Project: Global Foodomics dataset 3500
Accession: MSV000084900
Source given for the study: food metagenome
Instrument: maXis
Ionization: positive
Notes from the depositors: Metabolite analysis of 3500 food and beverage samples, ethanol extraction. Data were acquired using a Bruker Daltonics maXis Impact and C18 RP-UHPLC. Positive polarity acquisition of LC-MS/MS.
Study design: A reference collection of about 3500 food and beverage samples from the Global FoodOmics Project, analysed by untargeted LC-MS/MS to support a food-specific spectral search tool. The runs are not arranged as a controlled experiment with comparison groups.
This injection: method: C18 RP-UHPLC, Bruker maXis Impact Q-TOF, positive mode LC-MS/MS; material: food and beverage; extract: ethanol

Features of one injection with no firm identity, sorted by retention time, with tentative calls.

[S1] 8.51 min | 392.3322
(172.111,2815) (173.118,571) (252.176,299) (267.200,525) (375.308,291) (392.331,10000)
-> Best ion formula, uncertain: C28H42N+. A better scan would help confirm this.
Peaks:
172.111: C12H14N+
252.176: C18H22N+ (loss of C10H20)
392.331: C28H42N+ precursor

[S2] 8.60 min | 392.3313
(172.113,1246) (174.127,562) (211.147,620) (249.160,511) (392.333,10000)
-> Best ion formula, uncertain: C28H42N+.
Peaks:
172.113: C12H14N+
174.127: C12H16N+
211.147: C16H19+ (loss of C12H23N)
249.160: C19H21+ (loss of C9H21N)
392.333: C28H42N+ precursor
Chance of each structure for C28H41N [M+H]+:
CCCCCC1CCC2CC(C3CCC(c4ccc(C#N)cc4)CC3)CCC2C1: 7%
C=CC=CC(=CC)C(=CCCCCCCC(C)C1CCCC1)c1cccnc1C: 5%
not listed: 88%

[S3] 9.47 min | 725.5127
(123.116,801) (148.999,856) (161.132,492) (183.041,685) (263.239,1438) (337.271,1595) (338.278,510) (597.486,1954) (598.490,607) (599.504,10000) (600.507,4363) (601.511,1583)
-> Likely formula C41H73O8P ([M+H]+, ion C41H74O8P+).
Peaks:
123.116: C9H15+
148.999: C4H6O4P+
161.132: C12H17+
183.041: C5H12O5P+
337.271: C21H37O3+
599.504: C39H67O4+ (loss of C2H7O4P)
Chance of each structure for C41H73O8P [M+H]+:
CCCCCC=CCC=CCCCCCCCC(=O)OCC(COP(=O)(O)OCC)OC(=O)CCCCCCCC=CCC=CCCCCC: 30%
CCC=CCC=CCC=CCCCCCCCCCC(=O)OC(COC(=O)CCCCCCCC=CCCCCCC)COP(=O)(O)OCC: 9%
not listed: 61%

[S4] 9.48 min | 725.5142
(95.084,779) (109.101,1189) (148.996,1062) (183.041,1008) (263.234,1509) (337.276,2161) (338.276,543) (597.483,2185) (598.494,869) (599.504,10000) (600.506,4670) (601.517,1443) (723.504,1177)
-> Likely formula C41H73O8P ([M+H]+, ion C41H74O8P+).
Peaks:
95.084: C7H11+
109.101: C8H13+
263.234: C18H31O+
599.504: C39H67O4+ (loss of C2H7O4P)
601.517: C39H69O4+ (loss of C2H5O4P)
Chance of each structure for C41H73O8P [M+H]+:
CCCCCC=CCC=CCCCCCCCC(=O)OCC(COP(=O)(O)OCC)OC(=O)CCCCCCCC=CCC=CCCCCC: 30%
CCC=CCC=CCC=CCCCCCCCCCC(=O)OC(COC(=O)CCCCCCCC=CCCCCCC)COP(=O)(O)OCC: 9%
not listed: 61%

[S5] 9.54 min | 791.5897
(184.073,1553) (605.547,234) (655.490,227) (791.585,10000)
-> Probably PC 34:2;O, C42H80NO9P, as [M+NH4]+.
Peaks:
184.073: C5H15NO4P+
791.585: C42H84N2O9P+ precursor

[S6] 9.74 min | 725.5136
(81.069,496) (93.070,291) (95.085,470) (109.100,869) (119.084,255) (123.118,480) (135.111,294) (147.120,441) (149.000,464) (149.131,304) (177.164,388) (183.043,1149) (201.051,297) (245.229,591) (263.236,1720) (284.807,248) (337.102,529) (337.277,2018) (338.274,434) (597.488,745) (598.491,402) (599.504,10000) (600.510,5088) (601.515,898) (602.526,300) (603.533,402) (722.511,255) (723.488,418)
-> Likely formula C41H73O8P ([M+H]+, ion C41H74O8P+).
Peaks:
81.069: C6H9+
95.085: C7H11+
109.100: C8H13+
149.000: C4H6O4P+
183.043: C12H7O2+
263.236: C18H31O+
599.504: C39H67O4+ (loss of C2H7O4P)
603.533: C39H71O4+ (loss of C2H3O4P)
Chance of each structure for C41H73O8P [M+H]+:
CCCCCC=CCC=CCCCCCCCC(=O)OCC(COP(=O)(O)OCC)OC(=O)CCCCCCCC=CCC=CCCCCC: 30%
CCC=CCC=CCC=CCCCCCCCCCC(=O)OC(COC(=O)CCCCCCCC=CCCCCCC)COP(=O)(O)OCC: 9%
not listed: 61%

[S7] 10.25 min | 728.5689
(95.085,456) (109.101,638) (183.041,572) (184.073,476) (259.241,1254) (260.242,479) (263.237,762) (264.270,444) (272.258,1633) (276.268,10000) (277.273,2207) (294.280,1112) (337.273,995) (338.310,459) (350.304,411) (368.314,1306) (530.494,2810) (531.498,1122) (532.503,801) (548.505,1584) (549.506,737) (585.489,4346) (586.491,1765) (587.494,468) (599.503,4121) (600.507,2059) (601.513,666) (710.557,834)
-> Probably HexCer 35:2;O3, C41H77NO9, as [M+H]+.
Peaks:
95.085: C7H11+
109.101: C8H13+
259.241: C19H31+
263.237: C18H31O+
264.270: C18H34N+
272.258: C16H34NO2+
276.268: C19H34N+
294.280: C19H36NO+
337.273: C21H37O3+
350.304: C22H40NO2+
368.314: C22H42NO3+
530.494: C35H64NO2+ (loss of C6H14O7)
532.503: C35H66NO2+ (loss of C6H12O7)
548.505: C35H66NO3+ (loss of C6H12O6)
585.489: C38H65O4+ (loss of C3H13NO5)
599.503: C39H67O4+ (loss of C2H11NO5)
710.557: C41H76NO8+ (loss of H2O)

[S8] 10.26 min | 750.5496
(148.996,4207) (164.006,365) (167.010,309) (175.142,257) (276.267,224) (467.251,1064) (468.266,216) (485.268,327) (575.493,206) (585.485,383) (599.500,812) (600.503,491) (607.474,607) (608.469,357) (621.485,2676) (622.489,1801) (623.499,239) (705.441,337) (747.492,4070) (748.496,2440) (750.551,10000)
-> The ion is C41H77NNaO9+. This ion alone may not settle the call.

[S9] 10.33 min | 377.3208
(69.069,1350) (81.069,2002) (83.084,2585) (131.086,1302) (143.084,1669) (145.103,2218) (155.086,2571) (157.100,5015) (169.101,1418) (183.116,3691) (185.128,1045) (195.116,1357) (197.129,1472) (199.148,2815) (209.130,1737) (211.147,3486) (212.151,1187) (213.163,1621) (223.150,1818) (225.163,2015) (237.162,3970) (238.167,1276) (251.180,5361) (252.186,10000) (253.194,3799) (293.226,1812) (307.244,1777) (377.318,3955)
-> Best ion formula, uncertain: C28H41+.
Peaks:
69.069: C5H9+
81.069: C6H9+
83.084: C6H11+
131.086: C10H11+
143.084: C11H11+
155.086: C12H11+
157.100: C12H13+
169.101: C13H13+
183.116: C14H15+ (loss of C14H26)
195.116: C15H15+ (loss of C13H26)
199.148: C15H19+ (loss of C13H22)
209.130: C16H17+ (loss of C12H24)
211.147: C16H19+ (loss of C12H22)
213.163: C16H21+ (loss of C12H20)
225.163: C17H21+ (loss of C11H20)
237.162: C18H21+ (loss of C10H20)
251.180: C19H23+ (loss of C9H18)
253.194: C19H25+ (loss of C9H16)
293.226: C22H29+ (loss of C6H12)
377.318: C28H41+ precursor
Chance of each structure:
CC(C)C(C)C=CC(C)C1CC=C2C3=C(CCC21C)C1(C)CCC(O)CC1=CC3 as [M+H-H2O]+: 8%
CC(C)C(C)C=CC(C)C1CCC2C3=CC=C4C=CCCC4(C)C3=CCC21C as [M+H]+: 7%
not listed: 85%

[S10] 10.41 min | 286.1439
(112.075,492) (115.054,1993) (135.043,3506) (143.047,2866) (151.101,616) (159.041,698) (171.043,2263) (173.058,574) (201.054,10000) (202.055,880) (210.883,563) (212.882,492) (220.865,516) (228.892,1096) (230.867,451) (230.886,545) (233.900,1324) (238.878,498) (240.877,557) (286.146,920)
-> The ion is C17H20NO3+. Likely class: Benzodioxoles. A better scan would help confirm this.
Peaks:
112.075: C6H10NO+ (loss of C11H10O2)
115.054: C9H7+ (loss of C8H13NO3)
135.043: C8H7O2+ (loss of C9H13NO)
171.043: C11H7O2+ (loss of C6H13NO)
173.058: C11H9O2+ (loss of C6H11NO)
201.054: C12H9O3+ (loss of C5H11N)
286.146: C17H20NO3+ precursor

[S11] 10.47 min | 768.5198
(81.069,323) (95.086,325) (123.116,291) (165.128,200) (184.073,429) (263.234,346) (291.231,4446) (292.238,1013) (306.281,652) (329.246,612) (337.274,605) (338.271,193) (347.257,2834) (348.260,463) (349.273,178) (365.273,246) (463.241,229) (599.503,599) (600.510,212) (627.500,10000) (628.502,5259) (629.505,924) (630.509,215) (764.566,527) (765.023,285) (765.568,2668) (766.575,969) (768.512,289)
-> Tentatively CCC=CCC=CCC=CCC=CCCCCC(=O)OCC(COP(=O)(O)OCCNC(=O)CCCCC)OC(=O)CCCCCCCCCCCC or a related isomer (C42H74NO9P, [M+H]+). Likely class: Glycerophospholipids.
Peaks:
184.073: C5H15NO4P+
291.231: C19H31O2+
329.246: C22H33O2+
337.274: C21H37O3+
347.257: C22H35O3+
599.503: C39H67O4+ (loss of C3H8NO5P)
627.500: C40H67O5+ (loss of C2H8NO4P)
628.502: C36H71NO5P+ (loss of C6H4O4)
768.512: C42H75NO9P+ precursor

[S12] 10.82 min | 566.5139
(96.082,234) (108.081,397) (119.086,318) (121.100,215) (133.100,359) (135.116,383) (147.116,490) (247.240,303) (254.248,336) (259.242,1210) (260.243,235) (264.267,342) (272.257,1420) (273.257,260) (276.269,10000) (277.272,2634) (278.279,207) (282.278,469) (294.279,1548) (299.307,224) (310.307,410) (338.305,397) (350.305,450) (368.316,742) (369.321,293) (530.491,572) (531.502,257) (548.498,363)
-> Probably Cer 35:2;O3, C35H67NO4, as [M+H]+.
Peaks:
147.116: C11H15+
259.242: C19H31+
272.257: C16H34NO2+
276.269: C19H34N+
282.278: C18H36NO+
294.279: C19H36NO+
310.307: C20H40NO+
350.305: C22H40NO2+
368.316: C22H42NO3+ (loss of C13H26O)
530.491: C35H64NO2+ (loss of 2 H2O)

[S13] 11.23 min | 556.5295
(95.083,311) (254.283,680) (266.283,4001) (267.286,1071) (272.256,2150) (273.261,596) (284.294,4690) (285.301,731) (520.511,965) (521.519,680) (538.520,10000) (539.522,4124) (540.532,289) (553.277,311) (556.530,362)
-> Probably Cer 34:0;O3, C34H69NO4, as [M+H]+.
Peaks:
254.283: C17H36N+
266.283: C18H36N+
272.256: C16H34NO2+
284.294: C18H38NO+
538.520: C34H68NO3+ (loss of H2O)
556.530: C34H70NO4+ precursor

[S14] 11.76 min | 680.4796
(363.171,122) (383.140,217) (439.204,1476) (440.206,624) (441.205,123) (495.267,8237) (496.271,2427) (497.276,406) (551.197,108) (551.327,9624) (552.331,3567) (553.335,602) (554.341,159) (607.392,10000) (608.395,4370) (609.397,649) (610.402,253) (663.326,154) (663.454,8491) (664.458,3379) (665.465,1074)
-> [M+NH4]+ of C42H63O4P, probably Tris(2,4-di-tert-butylphenyl)phosphate, CC(C)(C)c1ccc(OP(=O)(Oc2ccc(C(C)(C)C)cc2C(C)(C)C)Oc2ccc(C(C)(C)C)cc2C(C)(C)C)c(C(C)(C)C)c1. Likely class: Organic phosphoric acids and derivatives.
Peaks:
439.204: C26H32O4P+
495.267: C30H40O4P+ (loss of C12H27N)
551.327: C34H48O4P+ (loss of C8H19N)
607.392: C38H56O4P+ (loss of C4H11N)
663.454: C42H64O4P+ (loss of NH3)
Chance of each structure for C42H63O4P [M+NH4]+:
Tris(2,4-di-tert-butylphenyl)phosphate, CC(C)(C)c1ccc(OP(=O)(Oc2ccc(C(C)(C)C)cc2C(C)(C)C)Oc2ccc(C(C)(C)C)cc2C(C)(C)C)c(C(C)(C)C)c1: 80%
not listed: 20%

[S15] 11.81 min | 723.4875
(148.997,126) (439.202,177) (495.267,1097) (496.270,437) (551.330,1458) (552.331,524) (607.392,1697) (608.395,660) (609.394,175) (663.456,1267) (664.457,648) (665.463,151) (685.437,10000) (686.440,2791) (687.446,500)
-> Best ion formula, uncertain: C39H71NaO8P+. What was isolated is the M+2 isotope of that ion.

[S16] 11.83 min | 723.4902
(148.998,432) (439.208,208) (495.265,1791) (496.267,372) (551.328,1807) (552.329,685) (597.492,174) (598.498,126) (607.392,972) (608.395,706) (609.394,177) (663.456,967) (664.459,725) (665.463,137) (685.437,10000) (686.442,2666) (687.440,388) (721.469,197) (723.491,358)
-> Best ion formula, uncertain: C39H71NaO8P+. What was isolated is the M+2 isotope of that ion.

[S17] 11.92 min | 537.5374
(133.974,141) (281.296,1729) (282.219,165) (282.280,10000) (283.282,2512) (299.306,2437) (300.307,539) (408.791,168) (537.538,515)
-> Tentatively N-[2-(hexadecanoylamino)ethyl]hexadecanamide, CCCCCCCCCCCCCCCC(=O)NCCNC(=O)CCCCCCCCCCCCCCC or a related isomer (C34H68N2O2, [M+H]+). Likely class: Fatty Acyls.
Peaks:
281.296: C18H37N2+
282.280: C18H36NO+
299.306: C18H39N2O+
537.538: C34H69N2O2+ precursor
Chance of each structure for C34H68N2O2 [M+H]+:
N-[2-(hexadecanoylamino)ethyl]hexadecanamide, CCCCCCCCCCCCCCCC(=O)NCCNC(=O)CCCCCCCCCCCCCCC: 68%
not listed: 32%

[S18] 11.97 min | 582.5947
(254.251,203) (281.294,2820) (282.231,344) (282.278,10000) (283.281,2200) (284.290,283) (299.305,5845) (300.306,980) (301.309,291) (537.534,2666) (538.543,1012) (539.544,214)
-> [M+NH4]+ of C36H72N2O2; probably N-[2-(hexadecanoylamino)ethyl]octadecanamide, CCCCCCCCCCCCCCCCCC(=O)NCCNC(=O)CCCCCCCCCCCCCCC or a near isomer.
Peaks:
281.294: C18H37N2+
282.278: C18H36NO+
299.305: C18H39N2O+
537.534: C34H69N2O2+ (loss of C2H7N)
Chance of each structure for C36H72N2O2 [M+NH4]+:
N-[2-(hexadecanoylamino)ethyl]octadecanamide, CCCCCCCCCCCCCCCCCC(=O)NCCNC(=O)CCCCCCCCCCCCCCC: 71%
not listed: 29%

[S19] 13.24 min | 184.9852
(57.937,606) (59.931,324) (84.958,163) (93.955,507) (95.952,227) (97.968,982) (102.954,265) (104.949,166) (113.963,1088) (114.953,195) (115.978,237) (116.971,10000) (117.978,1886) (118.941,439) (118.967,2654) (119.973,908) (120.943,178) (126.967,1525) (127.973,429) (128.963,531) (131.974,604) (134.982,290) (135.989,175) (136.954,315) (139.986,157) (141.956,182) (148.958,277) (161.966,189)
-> Likely inorganic or metal-containing ion.

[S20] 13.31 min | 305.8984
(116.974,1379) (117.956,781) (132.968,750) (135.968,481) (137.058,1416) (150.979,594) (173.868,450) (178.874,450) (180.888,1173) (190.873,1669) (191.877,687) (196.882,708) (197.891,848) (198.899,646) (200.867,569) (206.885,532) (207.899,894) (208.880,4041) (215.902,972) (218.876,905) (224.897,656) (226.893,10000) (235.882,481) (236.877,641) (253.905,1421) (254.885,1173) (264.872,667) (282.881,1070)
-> Likely inorganic or metal-containing ion.

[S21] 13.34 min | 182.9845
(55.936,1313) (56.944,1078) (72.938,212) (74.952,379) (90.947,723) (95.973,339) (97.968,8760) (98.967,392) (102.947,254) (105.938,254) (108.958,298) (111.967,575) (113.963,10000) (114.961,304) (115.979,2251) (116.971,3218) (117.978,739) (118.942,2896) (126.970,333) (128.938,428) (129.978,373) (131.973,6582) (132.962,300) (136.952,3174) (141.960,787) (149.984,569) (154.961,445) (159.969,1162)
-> Likely inorganic or metal-containing ion.
